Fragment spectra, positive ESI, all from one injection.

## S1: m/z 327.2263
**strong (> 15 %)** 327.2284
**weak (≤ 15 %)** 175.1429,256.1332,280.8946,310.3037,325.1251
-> Ion formula C20H32NaO2+; adduct and structure open. This ion alone may not settle the call. Observed at 7.3 min.

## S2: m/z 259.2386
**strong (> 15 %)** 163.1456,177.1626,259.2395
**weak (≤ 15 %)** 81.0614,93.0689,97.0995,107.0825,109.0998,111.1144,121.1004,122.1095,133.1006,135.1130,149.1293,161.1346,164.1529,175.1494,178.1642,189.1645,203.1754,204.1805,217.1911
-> Ion formula C19H31+; adduct and structure open. This scan alone may not settle the call. Observed at 7.3 min.

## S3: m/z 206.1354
**strong (> 15 %)** 206.1375 [C9H20NO4+ precursor]
**weak (≤ 15 %)** 85.0776,102.0539 [C4H8NO2+],103.0751 [C5H11O2+],109.1012 [C8H13+ (CH7NO4 lost)],170.1190 [C9H16NO2+ (2 H2O lost)],188.1251
-> Ion formula C9H20NO4+; adduct and structure open. Confidence 0.92. Observed at 7.3 min.

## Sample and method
Species: Homo sapiens
Mass spectrometer: maXis
Preparation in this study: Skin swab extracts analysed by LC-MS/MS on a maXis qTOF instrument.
Material: skin swab extract
Dataset: skin swabs
Keywords: skin swabs, lesions
